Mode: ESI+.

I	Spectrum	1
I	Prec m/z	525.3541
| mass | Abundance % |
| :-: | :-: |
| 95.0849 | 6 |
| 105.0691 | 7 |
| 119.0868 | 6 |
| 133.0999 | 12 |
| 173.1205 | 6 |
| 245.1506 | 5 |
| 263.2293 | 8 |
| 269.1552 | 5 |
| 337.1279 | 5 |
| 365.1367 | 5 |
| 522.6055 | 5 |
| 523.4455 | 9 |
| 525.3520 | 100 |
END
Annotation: Best ion formula, uncertain: C31H50NaO5+. A better scan would help confirm this. Eluted at 10.7 min.

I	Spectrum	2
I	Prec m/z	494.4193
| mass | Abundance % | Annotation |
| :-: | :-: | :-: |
| 81.0723 | 5 |  |
| 91.0499 | 7 |  |
| 93.0889 | 5 |  |
| 99.0437 | 18 | C5H7O2+ |
| 99.0631 | 5 |  |
| 101.0638 | 5 |  |
| 105.0702 | 47 | C8H9+ |
| 109.0637 | 6 | C7H9O+ |
| 117.0692 | 6 | C9H9+ |
| 119.0491 | 7 | C8H7O+ |
| 119.0854 | 21 | C9H11+ |
| 121.0978 | 4 |  |
| 129.0696 | 8 | C10H9+ |
| 131.0839 | 7 |  |
| 133.0732 | 9 |  |
| 133.1018 | 100 | C10H13+ |
| 134.1038 | 12 |  |
| 142.0786 | 16 |  |
| 145.1001 | 4 |  |
| 147.1171 | 36 | C11H15+ |
| 157.1013 | 15 | C12H13+ |
| 158.1039 | 9 |  |
| 160.0879 | 6 |  |
| 175.1112 | 22 | C12H15O+ |
| 176.1130 | 6 |  |
| 185.1563 | 4 |  |
| 193.1215 | 18 | C12H17O2+ |
| 454.4028 | 4 |  |
END
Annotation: Best ion formula, uncertain: C30H56NO4+. Another ion of the same compound would help confirm this. Eluted at 10.8 min.

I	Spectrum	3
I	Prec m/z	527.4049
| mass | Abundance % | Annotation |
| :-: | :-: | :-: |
| 107.0832 | 6 |  |
| 123.1171 | 3 |  |
| 124.1192 | 5 |  |
| 147.1156 | 5 | C11H15+ |
| 148.9289 | 7 |  |
| 177.1118 | 4 |  |
| 209.0912 | 5 |  |
| 210.0681 | 4 |  |
| 241.1248 | 5 |  |
| 243.1341 | 100 | C14H20NaO2+ |
| 244.1358 | 11 |  |
| 246.1430 | 5 |  |
| 247.2383 | 5 |  |
| 266.0666 | 4 |  |
| 270.1650 | 9 |  |
| 271.1318 | 5 |  |
| 273.1873 | 5 |  |
| 284.2578 | 4 |  |
| 327.1912 | 4 |  |
| 337.1014 | 3 |  |
| 369.2773 | 3 |  |
| 403.3106 | 5 |  |
| 452.2171 | 4 |  |
| 453.3654 | 3 |  |
| 458.3793 | 4 |  |
| 525.3539 | 5 |  |
| 525.4067 | 19 |  |
| 527.4032 | 80 | C32H56NaO4+ (precursor) |
END
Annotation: Best ion formula, uncertain: C32H56NaO4+. Another ion of the same compound would help confirm this. Eluted at 10.9 min.

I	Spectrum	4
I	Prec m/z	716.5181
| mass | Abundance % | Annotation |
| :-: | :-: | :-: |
| 117.0914 | 29 | C6H13O2+ |
| 137.1088 | 7 |  |
| 157.1190 | 10 |  |
| 175.1282 | 20 |  |
| 207.1365 | 6 | C13H19O2+ |
| 233.1735 | 21 | C12H25O4+ |
| 283.2610 | 100 | C18H35O2+ |
| 291.2327 | 6 |  |
| 293.2199 | 6 |  |
| 307.2679 | 6 |  |
| 322.2478 | 7 |  |
| 325.2736 | 6 | C20H37O3+ |
| 371.2411 | 7 |  |
| 389.2476 | 13 | C27H33O2+ |
| 438.7947 | 8 |  |
| 447.2913 | 7 |  |
| 465.3343 | 6 | C24H50O6P+ |
| 484.3535 | 7 | C27H51NO4P+ |
| 503.3183 | 9 |  |
| 575.4930 | 10 |  |
| 589.5268 | 7 |  |
| 599.4426 | 7 | C34H64O6P+ (loss of C5H11NO2) |
| 621.4122 | 6 |  |
| 650.5543 | 7 |  |
| 713.5139 | 9 |  |
| 714.4803 | 8 |  |
| 714.5424 | 10 |  |
| 714.5890 | 10 |  |
END
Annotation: Best ion formula, uncertain: C39H75NO8P+. Eluted at 10.8 min.

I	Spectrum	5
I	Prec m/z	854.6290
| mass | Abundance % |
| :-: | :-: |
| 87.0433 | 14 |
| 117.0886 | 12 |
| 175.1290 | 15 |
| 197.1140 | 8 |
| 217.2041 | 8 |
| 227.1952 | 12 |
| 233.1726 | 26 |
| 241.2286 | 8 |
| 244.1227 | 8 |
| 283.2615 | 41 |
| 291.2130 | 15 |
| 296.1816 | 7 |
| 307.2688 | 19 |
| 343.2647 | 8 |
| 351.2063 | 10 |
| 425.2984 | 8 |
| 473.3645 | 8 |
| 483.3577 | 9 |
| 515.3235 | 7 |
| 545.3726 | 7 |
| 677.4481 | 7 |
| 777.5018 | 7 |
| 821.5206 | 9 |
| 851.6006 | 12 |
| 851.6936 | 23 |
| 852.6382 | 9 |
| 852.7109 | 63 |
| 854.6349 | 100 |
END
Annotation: By mass alone: 87.0433 C4H7O2+. Eluted at 10.8 min.

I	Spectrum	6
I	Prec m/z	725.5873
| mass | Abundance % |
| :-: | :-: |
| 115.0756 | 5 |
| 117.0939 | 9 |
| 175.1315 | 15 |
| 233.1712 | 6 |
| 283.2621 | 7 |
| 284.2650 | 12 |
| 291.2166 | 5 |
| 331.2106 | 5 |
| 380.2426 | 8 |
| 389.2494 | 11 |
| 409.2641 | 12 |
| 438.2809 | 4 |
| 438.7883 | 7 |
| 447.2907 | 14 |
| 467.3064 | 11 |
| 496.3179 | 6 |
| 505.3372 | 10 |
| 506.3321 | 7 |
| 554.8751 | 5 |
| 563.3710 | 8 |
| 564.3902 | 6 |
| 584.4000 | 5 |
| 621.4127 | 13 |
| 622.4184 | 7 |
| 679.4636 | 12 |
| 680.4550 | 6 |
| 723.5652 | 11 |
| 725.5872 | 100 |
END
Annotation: Best ion formula, uncertain: C41H82NaO8+. Another ion of the same compound would help confirm this. Eluted at 10.9 min.

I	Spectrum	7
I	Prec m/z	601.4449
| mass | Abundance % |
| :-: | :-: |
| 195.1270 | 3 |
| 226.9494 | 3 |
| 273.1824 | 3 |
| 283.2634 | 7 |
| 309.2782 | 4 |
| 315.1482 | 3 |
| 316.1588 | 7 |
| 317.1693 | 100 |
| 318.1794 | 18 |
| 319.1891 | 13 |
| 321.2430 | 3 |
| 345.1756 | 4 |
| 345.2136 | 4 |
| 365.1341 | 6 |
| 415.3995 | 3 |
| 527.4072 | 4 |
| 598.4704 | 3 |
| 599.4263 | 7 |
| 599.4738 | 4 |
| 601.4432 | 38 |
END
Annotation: Best ion formula, uncertain: C37H61O6+. Much of the strong signal is not assigned to this ion. Eluted at 10.8 min.

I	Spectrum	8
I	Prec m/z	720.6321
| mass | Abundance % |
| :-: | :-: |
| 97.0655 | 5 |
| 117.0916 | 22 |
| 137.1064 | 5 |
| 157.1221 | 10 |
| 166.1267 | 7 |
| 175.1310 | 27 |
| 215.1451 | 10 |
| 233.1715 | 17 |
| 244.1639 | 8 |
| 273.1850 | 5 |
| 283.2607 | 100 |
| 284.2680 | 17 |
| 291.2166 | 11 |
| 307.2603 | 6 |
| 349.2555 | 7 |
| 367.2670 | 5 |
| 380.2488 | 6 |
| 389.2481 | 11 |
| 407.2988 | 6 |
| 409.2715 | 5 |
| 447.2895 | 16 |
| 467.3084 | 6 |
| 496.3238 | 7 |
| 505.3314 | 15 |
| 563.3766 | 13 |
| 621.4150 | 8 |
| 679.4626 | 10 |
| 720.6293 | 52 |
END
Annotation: Best ion formula, uncertain: C41H86NO8+. A better scan would help confirm this. Eluted at 10.9 min.

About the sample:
Sample origin: Homo sapiens
MS platform: maXis
Study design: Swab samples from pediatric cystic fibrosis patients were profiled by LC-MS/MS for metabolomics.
Clinical group: pediatric cystic fibrosis
Method: maXis LC-MS/MS
Dataset: Pediatric CF samples
